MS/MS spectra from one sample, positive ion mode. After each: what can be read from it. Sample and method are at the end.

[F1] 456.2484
(273.131,0.096) (272.128,1.000)(C16H18NO3+) (255.101,0.336)(C16H15O3+) (161.060,0.124)(C10H9O2+) (145.065,0.037) (123.044,0.053)(C7H7O2+) (107.049,0.338)(C7H7O+)
Identity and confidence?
Ion C25H34N3O5+, likely [M+H]+ of C25H33N3O5; structure open. (p = 0.76). Elutes at 90 s.

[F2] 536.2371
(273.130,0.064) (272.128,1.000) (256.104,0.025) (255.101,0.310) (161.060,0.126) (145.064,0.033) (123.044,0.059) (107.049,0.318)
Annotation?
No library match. No formula scored well. By mass alone: 123.044 C7H7O2+, 107.049 C7H7O+. Elutes at 91 s.

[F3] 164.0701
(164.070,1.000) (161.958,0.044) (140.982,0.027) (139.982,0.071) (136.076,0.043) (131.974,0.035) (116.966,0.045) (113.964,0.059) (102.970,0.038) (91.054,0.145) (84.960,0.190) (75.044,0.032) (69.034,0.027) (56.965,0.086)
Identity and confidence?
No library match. No formula scored well. Neutral losses: CO to 136.076. By mass alone: 136.076 C8H10NO+, 91.054 C7H7+, 75.044 C3H7O2+, 69.034 C4H5O+. Elutes at 92 s.

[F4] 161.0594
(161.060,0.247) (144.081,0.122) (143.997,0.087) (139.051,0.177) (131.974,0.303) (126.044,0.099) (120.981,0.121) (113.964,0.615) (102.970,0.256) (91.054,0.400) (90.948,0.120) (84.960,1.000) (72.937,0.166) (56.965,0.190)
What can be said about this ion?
Best ion formula, uncertain: C10H9O2+. Much of the strong signal is not assigned to this ion. Elutes at 93 s.

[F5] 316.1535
(316.154,0.530)(precursor) (255.102,0.135)(C16H15O3+ (C2H7NO lost)) (216.122,0.063)(C10H18NO4+) (175.097,0.194)(C8H15O4+) (173.129,0.173) (161.059,0.094)(C10H9O2+) (123.117,0.143)(C9H15+) (116.107,0.350)(C6H14NO+) (116.071,0.345)(C5H10NO2+) (107.049,0.267)(C7H7O+) (87.044,1.000)(C4H7O2+) (86.096,0.082)(C5H12N+) (74.060,0.137)(C3H8NO+) (70.065,0.069)(C4H8N+)
What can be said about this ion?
Best ion formula, uncertain: C18H22NO4+. (p = 0.83). Elutes at 97 s.

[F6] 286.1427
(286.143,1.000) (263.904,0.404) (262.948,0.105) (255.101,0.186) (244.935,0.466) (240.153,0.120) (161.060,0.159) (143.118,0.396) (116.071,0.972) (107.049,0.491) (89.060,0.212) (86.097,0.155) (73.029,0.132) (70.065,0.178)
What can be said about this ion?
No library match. No formula scored well. Neutral losses: CH5N to 255.101. By mass alone: 143.118 C7H15N2O+, 116.071 C5H10NO2+, 107.049 C7H7O+, 89.060 C4H9O2+, 86.097 C5H12N+, 73.029 C3H5O2+, 70.065 C4H8N+. Elutes at 99 s.

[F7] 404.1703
(404.170,0.856)(precursor) (387.164,0.052) (386.160,1.000)(C21H24NO6+ (H2O lost)) (380.890,0.079) (362.872,0.409) (272.127,0.070)(C16H18NO3+) (255.102,0.302)(C16H15O3+) (232.928,0.228) (161.060,0.245)(C10H9O2+) (145.065,0.055)(C10H9O+) (144.066,0.177)(C6H10NO3+) (123.044,0.085)(C7H7O2+) (107.049,0.538)(C7H7O+) (87.044,0.064)(C4H7O2+)
Best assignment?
Best ion formula, uncertain: C21H26NO7+. (p = 0.66). Elutes at 102 s.

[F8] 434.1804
(434.180,0.377)(precursor) (417.178,0.078) (416.223,0.075) (416.171,1.000) (411.847,0.078) (255.102,0.076) (174.076,0.179)(C7H12NO4+) (161.059,0.229)(C10H9O2+) (153.031,0.063)(C9H6NaO+) (133.085,0.090) (109.005,0.144) (107.049,0.451)(C7H7O+) (90.976,0.156) (89.060,0.269)(C4H9O2+)
What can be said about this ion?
Best ion formula, uncertain: C20H29NNaO8+. Another ion of the same compound would help confirm this. (p = 0.69). Elutes at 110 s.

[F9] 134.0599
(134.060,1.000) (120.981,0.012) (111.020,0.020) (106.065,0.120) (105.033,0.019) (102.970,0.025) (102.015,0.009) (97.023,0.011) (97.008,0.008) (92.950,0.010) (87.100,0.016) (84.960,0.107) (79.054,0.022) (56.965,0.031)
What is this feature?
Composition C8H8NO+; not identified further. Elutes at 134 s.

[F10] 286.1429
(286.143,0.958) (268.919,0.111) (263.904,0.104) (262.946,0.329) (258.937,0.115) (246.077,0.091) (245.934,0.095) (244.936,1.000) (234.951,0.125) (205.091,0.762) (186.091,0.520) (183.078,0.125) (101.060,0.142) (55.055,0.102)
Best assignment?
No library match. No formula scored well. By mass alone: 101.060 C5H9O2+, 55.055 C4H7+. Elutes at 139 s.

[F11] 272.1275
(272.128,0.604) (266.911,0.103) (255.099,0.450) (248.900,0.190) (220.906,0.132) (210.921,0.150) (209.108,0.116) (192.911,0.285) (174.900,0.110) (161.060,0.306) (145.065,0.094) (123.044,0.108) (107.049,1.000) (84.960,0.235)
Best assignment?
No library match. No formula scored well. By mass alone: 123.044 C7H7O2+, 107.049 C7H7O+. Elutes at 149 s.

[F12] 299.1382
(299.138,1.000)(precursor) (283.174,0.054) (255.101,0.122)(C16H15O3+ (CH4N2 lost)) (254.117,0.070)(C16H16NO2+ (CH3NO lost)) (248.940,0.056) (234.951,0.069) (216.123,0.135) (192.089,0.122)(C10H12N2O2+•) (161.060,0.125)(C10H9O2+) (133.086,0.093) (123.044,0.051)(C7H7O2+) (107.049,0.354)(C7H7O+) (89.060,0.154) (84.081,0.060)(C5H10N+)
Identity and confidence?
Best ion formula, uncertain: C17H19N2O3+. This spectrum alone may not be enough to confirm it. (p = 0.74). Elutes at 152 s.

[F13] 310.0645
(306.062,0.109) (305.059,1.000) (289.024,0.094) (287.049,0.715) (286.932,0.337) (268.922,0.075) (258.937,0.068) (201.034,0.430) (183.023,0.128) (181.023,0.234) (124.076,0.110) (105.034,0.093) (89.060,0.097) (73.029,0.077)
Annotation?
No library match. No formula scored well. By mass alone: 89.060 C4H9O2+, 73.029 C3H5O2+. Elutes at 168 s.

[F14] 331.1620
(331.163,1.000)(precursor) (286.059,0.007) (208.097,0.011)(C11H14NO3+) (206.079,0.136)(C9H13NNaO3+) (149.059,0.009)(C9H9O2+) (148.073,0.020)(C7H11NNaO+) (126.091,0.016)(C7H12NO+) (107.049,0.008)(C7H7O+) (95.085,0.009)(C7H11+) (81.070,0.008)(C6H9+) (70.065,0.010)(C4H8N+)
What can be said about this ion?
Best ion formula, uncertain: C16H24N2NaO4+. Another ion of the same compound would help confirm this. (p = 0.87). Elutes at 194 s.

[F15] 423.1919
(423.191,0.642)(precursor) (272.127,0.409)(C16H18NO3+) (271.120,0.487)(C16H17NO3+•) (255.101,1.000)(C16H15O3+) (242.094,0.109)(C15H14O3+•) (164.071,0.418)(C9H10NO2+) (163.063,0.225)(C9H9NO2+•) (161.060,0.338)(C10H9O2+) (154.086,0.098)(C8H12NO2+) (152.071,0.196)(C8H10NO2+) (145.064,0.112)(C10H9O+) (123.044,0.142)(C7H7O2+) (107.049,0.843)(C7H7O+) (89.060,0.168)
What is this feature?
Best ion formula, uncertain: C24H27N2O5+. (p = 0.57). Elutes at 212 s.

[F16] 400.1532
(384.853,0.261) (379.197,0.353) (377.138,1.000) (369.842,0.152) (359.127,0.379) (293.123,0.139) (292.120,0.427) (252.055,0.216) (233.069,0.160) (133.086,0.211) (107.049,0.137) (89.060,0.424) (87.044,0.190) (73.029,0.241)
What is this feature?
Best ion formula, uncertain: C25H22NO4+. Another ion of the same compound would help confirm this. Elutes at 219 s.

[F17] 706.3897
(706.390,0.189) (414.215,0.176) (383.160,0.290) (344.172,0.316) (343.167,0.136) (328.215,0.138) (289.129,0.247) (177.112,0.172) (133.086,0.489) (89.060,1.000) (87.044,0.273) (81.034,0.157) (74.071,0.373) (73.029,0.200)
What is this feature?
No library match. Tentative formulas, best first: C36H56N3O11+, score 0.09. By mass alone: 89.060 C4H9O2+, 87.044 C4H7O2+, 81.034 C5H5O+, 74.071 C2H8N3+, 73.029 C3H5O2+. Elutes at 267 s.

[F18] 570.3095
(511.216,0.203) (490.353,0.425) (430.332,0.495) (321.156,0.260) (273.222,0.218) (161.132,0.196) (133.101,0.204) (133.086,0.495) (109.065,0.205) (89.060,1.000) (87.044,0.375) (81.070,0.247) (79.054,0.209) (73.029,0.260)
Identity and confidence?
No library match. Tentative formulas, best first: C29H50NO6P2+, score 0.28. Neutral losses: SO3 to 490.353. By mass alone: 161.132 C12H17+, 109.065 C7H9O+, 89.060 C4H9O2+, 87.044 C4H7O2+, 81.070 C6H9+, 79.054 C6H7+, 73.029 C3H5O2+. Elutes at 270 s.

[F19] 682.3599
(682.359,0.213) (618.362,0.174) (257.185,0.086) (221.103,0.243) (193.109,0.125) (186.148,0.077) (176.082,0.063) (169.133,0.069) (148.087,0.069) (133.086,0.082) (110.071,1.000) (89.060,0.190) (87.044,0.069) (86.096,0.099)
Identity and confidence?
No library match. No formula scored well. By mass alone: 169.133 C9H17N2O+, 148.087 C8H10N3+, 110.071 C5H8N3+, 89.060 C4H9O2+, 87.044 C4H7O2+, 86.096 C5H12N+. Elutes at 270 s.

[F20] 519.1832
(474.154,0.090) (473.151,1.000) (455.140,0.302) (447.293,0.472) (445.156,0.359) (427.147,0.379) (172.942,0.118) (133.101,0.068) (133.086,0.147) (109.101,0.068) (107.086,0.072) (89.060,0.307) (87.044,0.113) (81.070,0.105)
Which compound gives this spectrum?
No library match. No formula scored well. By mass alone: 109.101 C8H13+, 107.086 C8H11+, 89.060 C4H9O2+, 87.044 C4H7O2+, 81.070 C6H9+. Elutes at 274 s.

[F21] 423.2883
(405.310,0.106) (371.258,0.490) (363.177,0.122) (353.247,0.168)(C16H37N2O4S+ (C4H6O lost)) (257.190,0.093)(C18H25O+) (240.232,1.000)(C15H30NO+) (131.118,0.111)(C6H15N2O+) (124.039,0.137)(C6H6NO2+) (114.091,0.119)(C6H12NO+) (109.101,0.091)(C8H13+) (107.086,0.096)(C8H11+) (95.085,0.132)(C7H11+) (89.060,0.124) (81.070,0.136)(C6H9+)
What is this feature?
[M+H]+ of C20H42N2O5S; probably CCCCCCCCCCCC(=O)NCCC[N+](C)(C)CC(O)CS(=O)(=O)[O-] or a near isomer. (p = 0.71). Elutes at 292 s.
Ranked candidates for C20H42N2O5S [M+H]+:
  CCCCCCCCCCCC(=O)NCCC[N+](C)(C)CC(O)CS(=O)(=O)[O-], p=71%
  something else, p=29%

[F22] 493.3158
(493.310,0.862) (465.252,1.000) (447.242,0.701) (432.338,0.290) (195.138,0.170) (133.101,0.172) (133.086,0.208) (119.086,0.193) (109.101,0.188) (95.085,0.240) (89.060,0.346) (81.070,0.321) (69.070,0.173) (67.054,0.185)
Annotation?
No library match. No formula scored well. By mass alone: 119.086 C9H11+, 109.101 C8H13+, 95.085 C7H11+, 89.060 C4H9O2+, 81.070 C6H9+, 69.070 C5H9+, 67.054 C5H7+. Elutes at 294 s.

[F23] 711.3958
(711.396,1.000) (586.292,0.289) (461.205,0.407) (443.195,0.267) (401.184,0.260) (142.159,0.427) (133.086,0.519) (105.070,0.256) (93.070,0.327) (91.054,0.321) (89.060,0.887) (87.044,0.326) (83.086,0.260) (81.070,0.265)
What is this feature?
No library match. No formula scored well. By mass alone: 142.159 C9H20N+, 105.070 C8H9+, 93.070 C7H9+, 91.054 C7H7+, 89.060 C4H9O2+, 87.044 C4H7O2+, 83.086 C6H11+, 81.070 C6H9+. Elutes at 316 s.

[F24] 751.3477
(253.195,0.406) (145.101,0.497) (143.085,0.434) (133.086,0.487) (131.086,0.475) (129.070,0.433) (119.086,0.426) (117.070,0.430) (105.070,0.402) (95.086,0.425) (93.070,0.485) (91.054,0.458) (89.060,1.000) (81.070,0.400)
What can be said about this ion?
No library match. Tentative formulas, best first: C45H51O10+, score 0.42. By mass alone: 145.101 C11H13+, 143.085 C11H11+, 131.086 C10H11+, 129.070 C10H9+, 119.086 C9H11+, 117.070 C9H9+, 105.070 C8H9+, 95.086 C7H11+, 93.070 C7H9+, 91.054 C7H7+, 89.060 C4H9O2+, 81.070 C6H9+. Elutes at 360 s.

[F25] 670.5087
(447.347,0.038) (371.228,0.155)(C16H35O9+) (309.278,0.348)(C20H37O2+) (227.200,0.035) (177.112,0.178)(C8H17O4+) (133.086,0.644) (121.065,0.036) (89.060,1.000)(C4H9O2+) (87.044,0.145)(C4H7O2+) (85.101,0.037) (81.070,0.036) (73.029,0.076)(C3H5O2+) (71.086,0.070)(C5H11+) (57.070,0.041)(C4H9+)
Identity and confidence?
Ion C34H72NO11+, likely [M+NH4]+ of C34H68O11; structure open. (p = 0.79). Elutes at 405 s.

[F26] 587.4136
(587.415,0.940)(precursor) (447.346,0.103)(C28H47O4+) (227.201,0.177)(C14H27O2+) (177.112,0.189)(C8H17O4+) (133.086,0.548) (121.065,0.151)(C8H9O+) (95.086,0.099)(C7H11+) (89.060,1.000)(C4H9O2+) (87.044,0.581)(C4H7O2+) (85.101,0.214)(C6H13+) (81.070,0.107)(C6H9+) (73.029,0.177)(C3H5O2+) (71.086,0.369)(C5H11+) (57.070,0.215)(C4H9+)
What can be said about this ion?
Best ion formula, uncertain: C30H60NaO9+. Another ion of the same compound would help confirm this. (p = 0.77). Elutes at 407 s.

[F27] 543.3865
(543.389,0.968)(precursor) (227.200,0.171)(C14H27O2+) (177.112,0.165) (133.086,0.500) (121.065,0.209)(C8H9O+) (95.086,0.115)(C7H11+) (89.060,1.000) (87.044,0.434)(C4H7O2+) (85.101,0.266)(C6H13+) (81.070,0.116)(C6H9+) (73.065,0.107)(C4H9O+) (73.029,0.258)(C3H5O2+) (71.086,0.464)(C5H11+) (57.070,0.260)(C4H9+)
Best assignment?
Ion C28H56NaO8+, likely [M+Na]+ of C28H56O8; structure open. Another ion of the same compound would help confirm this. (p = 0.89). Elutes at 407 s.

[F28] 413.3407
(396.384,0.396) (395.331,1.000)(C28H43O+ (H2O lost)) (377.321,0.339)(C28H41+ (2 H2O lost)) (171.117,0.301)(C13H15+) (147.117,0.359)(C11H15+) (137.096,0.265)(C9H13O+) (133.101,0.279) (123.117,0.254)(C9H15+) (119.085,0.505)(C9H11+) (111.080,0.398)(C7H11O+) (109.101,0.786)(C8H13+) (95.085,0.584)(C7H11+) (81.070,0.371)(C6H9+) (69.070,0.342)(C5H9+)
Which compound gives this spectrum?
Ion C28H45O2+, likely [M+H]+ of C28H44O2; structure open. (p = 0.86). Elutes at 488 s.

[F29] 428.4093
(411.403,0.091) (410.399,1.000)(C26H52NO2+ (H2O lost)) (284.294,0.452)(C18H38NO+) (266.283,0.339)(C18H36N+) (144.138,0.428)(C8H18NO+) (109.101,0.200)(C8H13+) (97.101,0.095)(C7H13+) (95.085,0.262)(C7H11+) (85.028,0.873)(C4H5O2+) (81.070,0.182)(C6H9+) (69.070,0.140)(C5H9+) (67.054,0.112)(C5H7+) (60.045,0.184)(C2H6NO+) (57.070,0.130)(C4H9+)
Identity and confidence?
A weak lead: Cer 26:0;O2, C26H53NO3, [M+H]+. (p = 0.60). Elutes at 506 s.

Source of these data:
Source: Homo sapiens
Mass spectrometer: Q Exactive
Study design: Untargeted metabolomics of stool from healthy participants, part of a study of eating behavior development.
Material: stool
Method: C18 RP-UHPLC, Q Exactive, positive mode
Extract: ethanol-water (9:1)
Clinical group: healthy
Title: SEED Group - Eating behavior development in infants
